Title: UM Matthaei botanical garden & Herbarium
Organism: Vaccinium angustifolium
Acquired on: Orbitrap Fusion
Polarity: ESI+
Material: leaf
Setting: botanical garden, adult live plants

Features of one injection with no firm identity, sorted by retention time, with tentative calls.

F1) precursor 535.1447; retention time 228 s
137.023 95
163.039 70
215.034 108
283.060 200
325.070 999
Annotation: Ion C25H27O13+, likely [M+H]+ of C25H26O13; structure open. This scan alone may not settle the call.
Peak formulas, by exact mass: 137.023 C7H5O3+ | 163.039 C9H7O3+ | 215.034 C12H7O4+ | 283.060 C16H11O5+ | 325.070 C18H13O6+

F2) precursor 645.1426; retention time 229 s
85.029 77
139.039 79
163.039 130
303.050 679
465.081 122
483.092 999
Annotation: Ion C30H29O16+, likely [M+H]+ of C30H28O16; structure open.
Peak formulas, by exact mass: 85.029 C4H5O2+ | 139.039 C7H7O3+ | 163.039 C9H7O3+ | 303.050 C15H11O7+ | 465.081 C24H17O10+ | 483.092 C24H19O11+

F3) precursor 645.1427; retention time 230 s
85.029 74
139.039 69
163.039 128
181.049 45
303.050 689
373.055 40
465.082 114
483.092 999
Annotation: Ion C30H29O16+, likely [M+H]+ of C30H28O16; structure open.
Peak formulas, by exact mass: 85.029 C4H5O2+ | 139.039 C7H7O3+ | 163.039 C9H7O3+ | 181.049 C9H9O4+ | 303.050 C15H11O7+ | 373.055 C18H13O9+ | 465.082 C24H17O10+ | 483.092 C24H19O11+

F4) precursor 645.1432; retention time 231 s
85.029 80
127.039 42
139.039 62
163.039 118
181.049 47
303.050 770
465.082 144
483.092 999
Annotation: Ion C30H29O16+, likely [M+H]+ of C30H28O16; structure open.
Peak formulas, by exact mass: 85.029 C4H5O2+ | 127.039 C6H7O3+ | 139.039 C7H7O3+ | 163.039 C9H7O3+ | 181.049 C9H9O4+ | 303.050 C15H11O7+ | 465.082 C24H17O10+ | 483.092 C24H19O11+

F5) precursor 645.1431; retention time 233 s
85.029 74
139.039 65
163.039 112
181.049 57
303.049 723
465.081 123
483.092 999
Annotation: Ion C30H29O16+, likely [M+H]+ of C30H28O16; structure open.
Peak formulas, by exact mass: 85.029 C4H5O2+ | 139.039 C7H7O3+ | 163.039 C9H7O3+ | 303.049 C15H11O7+ | 465.081 C24H17O10+ | 483.092 C24H19O11+

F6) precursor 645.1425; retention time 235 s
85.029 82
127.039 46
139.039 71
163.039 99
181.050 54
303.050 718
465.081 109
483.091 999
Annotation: Ion C30H29O16+, likely [M+H]+ of C30H28O16; structure open.
Peak formulas, by exact mass: 85.029 C4H5O2+ | 127.039 C6H7O3+ | 139.039 C7H7O3+ | 163.039 C9H7O3+ | 181.050 C9H9O4+ | 303.050 C15H11O7+ | 465.081 C24H17O10+ | 483.091 C24H19O11+

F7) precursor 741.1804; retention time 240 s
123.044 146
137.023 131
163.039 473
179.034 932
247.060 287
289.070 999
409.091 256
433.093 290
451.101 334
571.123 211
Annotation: [M+H]+ of C39H32O15, probably cinchonain IIa, O=C1CC(c2ccc(O)c(O)c2)c2c(cc(O)c3c2OC(c2ccc(O)c(O)c2)C(O)C3c2c(O)cc(O)c3c2OC(c2ccc(O)c(O)c2)C(O)C3)O1. Likely class: Flavonoids.
Peak formulas, by exact mass: 123.044 C7H7O2+ | 137.023 C7H5O3+ | 163.039 C9H7O3+ | 179.034 C9H7O4+ | 247.060 C13H11O5+ | 289.070 C15H13O6+ (piece *c1c(O)cc(O)c2c1OC(c1ccc(O)c(O)c1)C(O)C2) | 409.091 C22H17O8+ | 433.093 C24H17O8+ | 451.101 C24H19O9+ | 571.123 C31H23O11+
Candidates for C39H32O15 [M+H]+, with the chance of each: cinchonain IIa, O=C1CC(c2ccc(O)c(O)c2)c2c(cc(O)c3c2OC(c2ccc(O)c(O)c2)C(O)C3c2c(O)cc(O)c3c2OC(c2ccc(O)c(O)c2)C(O)C3)O1 (0.75) | other (0.25)

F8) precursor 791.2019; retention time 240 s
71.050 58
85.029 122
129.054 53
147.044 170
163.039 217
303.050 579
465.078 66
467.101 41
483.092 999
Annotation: Ion C36H39O20+, likely [M+H]+ of C36H38O20; structure open.
Peak formulas, by exact mass: 71.050 C4H7O+ | 85.029 C4H5O2+ | 129.054 C6H9O3+ | 147.044 C9H7O2+ | 163.039 C9H7O3+ | 303.050 C15H11O7+ | 467.101 C24H19O10+ | 483.092 C24H19O11+

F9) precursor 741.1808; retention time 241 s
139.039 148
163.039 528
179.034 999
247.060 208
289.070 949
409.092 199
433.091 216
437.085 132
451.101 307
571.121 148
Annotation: [M+H]+ of C39H32O15, probably cinchonain IIa, O=C1CC(c2ccc(O)c(O)c2)c2c(cc(O)c3c2OC(c2ccc(O)c(O)c2)C(O)C3c2c(O)cc(O)c3c2OC(c2ccc(O)c(O)c2)C(O)C3)O1.
Peak formulas, by exact mass: 139.039 C7H7O3+ | 163.039 C9H7O3+ | 179.034 C9H7O4+ | 247.060 C13H11O5+ | 289.070 C15H13O6+ (piece *c1c(O)cc(O)c2c1OC(c1ccc(O)c(O)c1)C(O)C2) | 409.092 C22H17O8+ | 433.091 C24H17O8+ | 437.085 C23H17O9+ | 451.101 C24H19O9+
Candidates for C39H32O15 [M+H]+, with the chance of each: cinchonain IIa, O=C1CC(c2ccc(O)c(O)c2)c2c(cc(O)c3c2OC(c2ccc(O)c(O)c2)C(O)C3c2c(O)cc(O)c3c2OC(c2ccc(O)c(O)c2)C(O)C3)O1 (0.75) | other (0.25)

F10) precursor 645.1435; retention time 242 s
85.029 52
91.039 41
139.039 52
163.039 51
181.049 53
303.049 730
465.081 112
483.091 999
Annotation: Ion C30H29O16+, likely [M+H]+ of C30H28O16; structure open.
Peak formulas, by exact mass: 85.029 C4H5O2+ | 91.039 C3H7O3+ | 139.039 C7H7O3+ | 163.039 C9H7O3+ | 181.049 C9H9O4+ | 303.049 C15H11O7+ | 465.081 C24H17O10+ | 483.091 C24H19O11+

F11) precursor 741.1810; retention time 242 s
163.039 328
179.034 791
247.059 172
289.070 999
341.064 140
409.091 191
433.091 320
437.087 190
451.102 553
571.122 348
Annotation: [M+H]+ of C39H32O15, probably cinchonain IIa, O=C1CC(c2ccc(O)c(O)c2)c2c(cc(O)c3c2OC(c2ccc(O)c(O)c2)C(O)C3c2c(O)cc(O)c3c2OC(c2ccc(O)c(O)c2)C(O)C3)O1.
Peak formulas, by exact mass: 163.039 C9H7O3+ | 179.034 C9H7O4+ | 247.059 C13H11O5+ | 289.070 C15H13O6+ (piece *c1c(O)cc(O)c2c1OC(c1ccc(O)c(O)c1)C(O)C2) | 409.091 C22H17O8+ | 433.091 C24H17O8+ | 437.087 C23H17O9+ | 451.102 C24H19O9+ | 571.122 C31H23O11+
Candidates for C39H32O15 [M+H]+, with the chance of each: cinchonain IIa, O=C1CC(c2ccc(O)c(O)c2)c2c(cc(O)c3c2OC(c2ccc(O)c(O)c2)C(O)C3c2c(O)cc(O)c3c2OC(c2ccc(O)c(O)c2)C(O)C3)O1 (0.75) | other (0.25)

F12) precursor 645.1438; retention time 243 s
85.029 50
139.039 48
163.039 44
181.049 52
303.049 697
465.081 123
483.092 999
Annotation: Ion C30H29O16+, likely [M+H]+ of C30H28O16; structure open.
Peak formulas, by exact mass: 85.029 C4H5O2+ | 139.039 C7H7O3+ | 163.039 C9H7O3+ | 181.049 C9H9O4+ | 303.049 C15H11O7+ | 465.081 C24H17O10+ | 483.092 C24H19O11+

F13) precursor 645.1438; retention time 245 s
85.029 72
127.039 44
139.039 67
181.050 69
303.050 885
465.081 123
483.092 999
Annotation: Ion C30H29O16+, likely [M+H]+ of C30H28O16; structure open.
Peak formulas, by exact mass: 85.029 C4H5O2+ | 127.039 C6H7O3+ | 139.039 C7H7O3+ | 181.050 C9H9O4+ | 303.050 C15H11O7+ | 465.081 C24H17O10+ | 483.092 C24H19O11+

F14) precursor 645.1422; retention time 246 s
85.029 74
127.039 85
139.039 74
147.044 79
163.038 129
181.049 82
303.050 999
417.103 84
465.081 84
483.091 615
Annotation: Ion C30H29O16+, likely [M+H]+ of C30H28O16; structure open.
Peak formulas, by exact mass: 85.029 C4H5O2+ | 127.039 C6H7O3+ | 139.039 C7H7O3+ | 147.044 C9H7O2+ | 163.038 C9H7O3+ | 181.049 C9H9O4+ | 303.050 C15H11O7+ | 417.103 C17H21O12+ | 465.081 C24H17O10+ | 483.091 C24H19O11+

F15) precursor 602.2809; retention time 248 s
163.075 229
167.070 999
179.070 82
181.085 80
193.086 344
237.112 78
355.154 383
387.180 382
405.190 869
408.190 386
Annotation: [M+NH4]+ of C28H40O13; a weak lead is COc1cc(CC(CO)C(COC2OC(CO)C(O)C(O)C2O)Cc2cc(OC)c(O)c(OC)c2)cc(OC)c1O or something close to it.
Peak formulas, by exact mass: 163.075 C10H11O2+ | 167.070 C9H11O3+ | 179.070 C10H11O3+ | 181.085 C10H13O3+ | 193.086 C11H13O3+ | 237.112 C13H17O4+ | 405.190 C22H29O7+
Candidates for C28H40O13 [M+NH4]+, with the chance of each: COc1cc(CC(CO)C(COC2OC(CO)C(O)C(O)C2O)Cc2cc(OC)c(O)c(OC)c2)cc(OC)c1O (0.23) | COCC(Cc1cc(OC)c(O)c(OC)c1)C(COC1OC(CO)C(O)C(O)C1O)Cc1cc(O)c(O)c(OC)c1 (0.04) | COc1cc(CC(CO)C(CO)Cc2cc(OC)c(OC3OC(CO)C(O)C(O)C3O)c(OC)c2)cc(OC)c1O (0.03) | other (0.70)

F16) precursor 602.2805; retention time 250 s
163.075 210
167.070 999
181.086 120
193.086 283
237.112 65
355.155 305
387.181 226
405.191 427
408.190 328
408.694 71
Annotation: [M+NH4]+ of C28H40O13; a weak lead is COc1cc(CC(CO)C(COC2OC(CO)C(O)C(O)C2O)Cc2cc(OC)c(O)c(OC)c2)cc(OC)c1O or something close to it.
Peak formulas, by exact mass: 163.075 C10H11O2+ | 167.070 C9H11O3+ | 181.086 C10H13O3+ | 193.086 C11H13O3+ | 237.112 C13H17O4+ | 405.191 C22H29O7+
Candidates for C28H40O13 [M+NH4]+, with the chance of each: COc1cc(CC(CO)C(COC2OC(CO)C(O)C(O)C2O)Cc2cc(OC)c(O)c(OC)c2)cc(OC)c1O (0.23) | COCC(Cc1cc(OC)c(O)c(OC)c1)C(COC1OC(CO)C(O)C(O)C1O)Cc1cc(O)c(O)c(OC)c1 (0.04) | COc1cc(CC(CO)C(CO)Cc2cc(OC)c(OC3OC(CO)C(O)C(O)C3O)c(OC)c2)cc(OC)c1O (0.03) | other (0.70)

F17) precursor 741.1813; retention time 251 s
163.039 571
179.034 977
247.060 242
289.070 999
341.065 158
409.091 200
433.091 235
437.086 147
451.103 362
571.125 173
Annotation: [M+H]+ of C39H32O15, probably cinchonain IIa, O=C1CC(c2ccc(O)c(O)c2)c2c(cc(O)c3c2OC(c2ccc(O)c(O)c2)C(O)C3c2c(O)cc(O)c3c2OC(c2ccc(O)c(O)c2)C(O)C3)O1.
Peak formulas, by exact mass: 163.039 C9H7O3+ | 179.034 C9H7O4+ | 247.060 C13H11O5+ | 289.070 C15H13O6+ (piece *c1c(O)cc(O)c2c1OC(c1ccc(O)c(O)c1)C(O)C2) | 341.065 C18H13O7+ | 409.091 C22H17O8+ | 433.091 C24H17O8+ | 437.086 C23H17O9+ | 451.103 C24H19O9+ | 571.125 C31H23O11+
Candidates for C39H32O15 [M+H]+, with the chance of each: cinchonain IIa, O=C1CC(c2ccc(O)c(O)c2)c2c(cc(O)c3c2OC(c2ccc(O)c(O)c2)C(O)C3c2c(O)cc(O)c3c2OC(c2ccc(O)c(O)c2)C(O)C3)O1 (0.75) | other (0.25)

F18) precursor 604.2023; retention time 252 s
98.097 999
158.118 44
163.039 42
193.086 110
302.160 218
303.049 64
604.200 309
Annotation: Tentative formulas, best first: C29H34NO13+ 0.73. Assuming C29H34NO13+: assigned ions: 303.049 C15H11O7+, 302.160 C14H24NO6+, 193.086 C11H13O3+, 163.039 C9H7O3+, 158.118 C8H16NO2+.

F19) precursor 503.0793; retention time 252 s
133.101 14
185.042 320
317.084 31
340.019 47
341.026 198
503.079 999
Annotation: [M+Na]+ of C21H20O13; a weak lead is Myricetin-3-O-galactoside, O=c1c(OC2OC(CO)C(O)C(O)C2O)c(-c2cc(O)c(O)c(O)c2)oc2cc(O)cc(O)c12 or something close to it.
Peak formulas, by exact mass: 133.101 C10H13+ | 185.042 C6H10NaO5+ | 340.019 C15H9NaO8+• | 341.026 C15H10NaO8+ | 503.079 precursor
Candidates for C21H20O13 [M+Na]+, with the chance of each: Myricetin-3-O-galactoside, O=c1c(OC2OC(CO)C(O)C(O)C2O)c(-c2cc(O)c(O)c(O)c2)oc2cc(O)cc(O)c12 (0.64) | other (0.36)

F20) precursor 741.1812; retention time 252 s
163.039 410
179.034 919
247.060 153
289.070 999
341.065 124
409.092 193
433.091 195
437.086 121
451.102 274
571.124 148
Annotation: [M+H]+ of C39H32O15, probably cinchonain IIa, O=C1CC(c2ccc(O)c(O)c2)c2c(cc(O)c3c2OC(c2ccc(O)c(O)c2)C(O)C3c2c(O)cc(O)c3c2OC(c2ccc(O)c(O)c2)C(O)C3)O1.
Peak formulas, by exact mass: 163.039 C9H7O3+ | 179.034 C9H7O4+ | 247.060 C13H11O5+ | 289.070 C15H13O6+ (piece *c1c(O)cc(O)c2c1OC(c1ccc(O)c(O)c1)C(O)C2) | 341.065 C18H13O7+ | 409.092 C22H17O8+ | 433.091 C24H17O8+ | 437.086 C23H17O9+ | 451.102 C24H19O9+ | 571.124 C31H23O11+
Candidates for C39H32O15 [M+H]+, with the chance of each: cinchonain IIa, O=C1CC(c2ccc(O)c(O)c2)c2c(cc(O)c3c2OC(c2ccc(O)c(O)c2)C(O)C3c2c(O)cc(O)c3c2OC(c2ccc(O)c(O)c2)C(O)C3)O1 (0.75) | other (0.25)

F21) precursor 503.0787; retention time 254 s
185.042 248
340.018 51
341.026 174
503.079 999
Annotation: [M+Na]+ of C21H20O13; a weak lead is Myricetin-3-O-galactoside, O=c1c(OC2OC(CO)C(O)C(O)C2O)c(-c2cc(O)c(O)c(O)c2)oc2cc(O)cc(O)c12 or something close to it. Likely class: Flavonoids.
Peak formulas, by exact mass: 185.042 C6H10NaO5+ | 340.018 C15H9NaO8+• | 341.026 C15H10NaO8+ | 503.079 precursor
Candidates for C21H20O13 [M+Na]+, with the chance of each: Myricetin-3-O-galactoside, O=c1c(OC2OC(CO)C(O)C(O)C2O)c(-c2cc(O)c(O)c(O)c2)oc2cc(O)cc(O)c12 (0.65) | other (0.35)

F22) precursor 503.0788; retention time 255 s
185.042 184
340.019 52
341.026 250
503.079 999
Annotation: [M+Na]+ of C21H20O13; a weak lead is Myricetin-3-O-galactoside, O=c1c(OC2OC(CO)C(O)C(O)C2O)c(-c2cc(O)c(O)c(O)c2)oc2cc(O)cc(O)c12 or something close to it.
Peak formulas, by exact mass: 185.042 C6H10NaO5+ | 340.019 C15H9NaO8+• | 341.026 C15H10NaO8+ | 503.079 precursor
Candidates for C21H20O13 [M+Na]+, with the chance of each: Myricetin-3-O-galactoside, O=c1c(OC2OC(CO)C(O)C(O)C2O)c(-c2cc(O)c(O)c(O)c2)oc2cc(O)cc(O)c12 (0.65) | other (0.35)

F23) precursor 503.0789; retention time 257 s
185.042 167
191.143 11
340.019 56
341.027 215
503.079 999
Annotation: [M+Na]+ of C21H20O13; a weak lead is Myricetin-3-O-galactoside, O=c1c(OC2OC(CO)C(O)C(O)C2O)c(-c2cc(O)c(O)c(O)c2)oc2cc(O)cc(O)c12 or something close to it. Likely class: Flavonoids.
Peak formulas, by exact mass: 185.042 C6H10NaO5+ | 340.019 C15H9NaO8+• | 341.027 C15H10NaO8+ | 503.079 precursor
Candidates for C21H20O13 [M+Na]+, with the chance of each: Myricetin-3-O-galactoside, O=c1c(OC2OC(CO)C(O)C(O)C2O)c(-c2cc(O)c(O)c(O)c2)oc2cc(O)cc(O)c12 (0.65) | other (0.35)

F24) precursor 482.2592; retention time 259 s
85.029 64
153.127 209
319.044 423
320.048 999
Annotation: Ion C21H40NO11+, likely [M+NH4]+ of C21H36O11; structure open. Some main peaks are unassigned, so the spectrum may be mixed.

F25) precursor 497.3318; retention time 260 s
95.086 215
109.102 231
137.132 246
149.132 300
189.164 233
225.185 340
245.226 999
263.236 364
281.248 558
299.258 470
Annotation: By mass alone: 149.132 C11H17+, 137.132 C10H17+, 109.102 C8H13+, 95.086 C7H11+.

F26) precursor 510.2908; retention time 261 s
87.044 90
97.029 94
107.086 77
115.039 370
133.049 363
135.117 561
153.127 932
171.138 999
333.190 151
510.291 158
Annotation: The ion is C23H44NO11+. This scan alone may not settle the call.
Peak formulas, by exact mass: 87.044 C4H7O2+ | 97.029 C5H5O2+ | 107.086 C8H11+ | 115.039 C5H7O3+ | 133.049 C5H9O4+ | 135.117 C10H15+ | 153.127 C10H17O+ | 171.138 C10H19O2+ | 333.190 C16H29O7+ | 510.291 precursor

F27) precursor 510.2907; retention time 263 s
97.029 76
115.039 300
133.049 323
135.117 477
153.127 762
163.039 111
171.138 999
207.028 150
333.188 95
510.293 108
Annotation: Tentative composition C23H44NO11+. This scan alone may not settle the call.
Peak formulas, by exact mass: 97.029 C5H5O2+ | 115.039 C5H7O3+ | 133.049 C5H9O4+ | 135.117 C10H15+ | 153.127 C10H17O+ | 163.039 C9H7O3+ | 171.138 C10H19O2+ | 207.028 C10H7O5+ | 510.293 precursor

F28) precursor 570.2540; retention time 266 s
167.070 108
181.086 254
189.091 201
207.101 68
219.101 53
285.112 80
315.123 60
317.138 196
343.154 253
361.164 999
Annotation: [M+NH4]+ of C27H36O12; a weak lead is COc1cc(C2Oc3c(OC)cc(CCCO)cc3C2COC2OC(CO)C(O)C(O)C2O)cc(OC)c1O or something close to it. Likely class: 2-arylbenzofuran flavonoids.
Peak formulas, by exact mass: 167.070 C9H11O3+ | 181.086 C10H13O3+ | 189.091 C12H13O2+ | 207.101 C12H15O3+ | 219.101 C13H15O3+ | 285.112 C17H17O4+ | 315.123 C18H19O5+ | 317.138 C18H21O5+ | 343.154 C20H23O5+ | 361.164 C20H25O6+

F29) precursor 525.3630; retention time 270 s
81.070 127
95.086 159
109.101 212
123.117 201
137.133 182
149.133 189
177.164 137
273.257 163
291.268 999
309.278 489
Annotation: By mass alone: 149.133 C11H17+, 137.133 C10H17+, 123.117 C9H15+, 109.101 C8H13+, 95.086 C7H11+, 81.070 C6H9+.

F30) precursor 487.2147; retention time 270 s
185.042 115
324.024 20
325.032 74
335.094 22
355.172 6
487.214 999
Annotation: Tentative composition C21H36NaO11+. This scan alone may not settle the call.
Peak formulas, by exact mass: 185.042 C6H10NaO5+ | 335.094 C11H20NaO10+ | 355.172 C16H28NaO7+ | 487.214 precursor
Candidates for C21H36O11 [M+Na]+, with the chance of each: C=CC(C)(CCC=C(C)CO)OC1OC(COC2OCC(O)C(O)C2O)C(O)C(O)C1O (0.11) | C=CC(C)(CCC=C(C)CO)OC1OC(COC2OCC(O)(CO)C2O)C(O)C(O)C1O (0.03) | other (0.86)

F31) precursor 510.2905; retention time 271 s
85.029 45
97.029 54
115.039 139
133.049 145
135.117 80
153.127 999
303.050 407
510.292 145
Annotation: Tentative composition C23H44NO11+.
Peak formulas, by exact mass: 85.029 C4H5O2+ | 97.029 C5H5O2+ | 115.039 C5H7O3+ | 133.049 C5H9O4+ | 135.117 C10H15+ | 153.127 C10H17O+ | 510.292 precursor

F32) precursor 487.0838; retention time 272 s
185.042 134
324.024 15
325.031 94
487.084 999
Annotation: [M+Na]+ of C21H20O12; a weak lead is Hyperoside, O=c1c(OC2OC(CO)C(O)C(O)C2O)c(-c2ccc(O)c(O)c2)oc2cc(O)cc(O)c12 or something close to it.
Peak formulas, by exact mass: 185.042 C6H10NaO5+ | 324.024 C15H9NaO7+• | 325.031 C15H10NaO7+ | 487.084 precursor
Candidates for C21H20O12 [M+Na]+, with the chance of each: Hyperoside, O=c1c(OC2OC(CO)C(O)C(O)C2O)c(-c2ccc(O)c(O)c2)oc2cc(O)cc(O)c12 (0.65) | Isoquercitroside, O=c1c(OC2OC(C(O)CO)C(O)C2O)c(-c2ccc(O)c(O)c2)oc2cc(O)cc(O)c12 (0.08) | other (0.27)

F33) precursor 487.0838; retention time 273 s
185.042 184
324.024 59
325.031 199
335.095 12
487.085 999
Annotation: [M+Na]+ of C21H20O12; a weak lead is Hyperoside, O=c1c(OC2OC(CO)C(O)C(O)C2O)c(-c2ccc(O)c(O)c2)oc2cc(O)cc(O)c12 or something close to it.
Peak formulas, by exact mass: 185.042 C6H10NaO5+ | 324.024 C15H9NaO7+• | 325.031 C15H10NaO7+ | 487.085 precursor
Candidates for C21H20O12 [M+Na]+, with the chance of each: Hyperoside, O=c1c(OC2OC(CO)C(O)C(O)C2O)c(-c2ccc(O)c(O)c2)oc2cc(O)cc(O)c12 (0.65) | Isoquercitroside, O=c1c(OC2OC(C(O)CO)C(O)C2O)c(-c2ccc(O)c(O)c2)oc2cc(O)cc(O)c12 (0.08) | other (0.27)

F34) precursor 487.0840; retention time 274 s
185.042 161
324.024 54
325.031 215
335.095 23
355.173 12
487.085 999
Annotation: [M+Na]+ of C21H20O12; a weak lead is Hyperoside, O=c1c(OC2OC(CO)C(O)C(O)C2O)c(-c2ccc(O)c(O)c2)oc2cc(O)cc(O)c12 or something close to it. Likely class: Flavonoids.
Peak formulas, by exact mass: 185.042 C6H10NaO5+ | 324.024 C15H9NaO7+• | 325.031 C15H10NaO7+ | 487.085 precursor
Candidates for C21H20O12 [M+Na]+, with the chance of each: Hyperoside, O=c1c(OC2OC(CO)C(O)C(O)C2O)c(-c2ccc(O)c(O)c2)oc2cc(O)cc(O)c12 (0.65) | Isoquercitroside, O=c1c(OC2OC(C(O)CO)C(O)C2O)c(-c2ccc(O)c(O)c2)oc2cc(O)cc(O)c12 (0.08) | other (0.27)
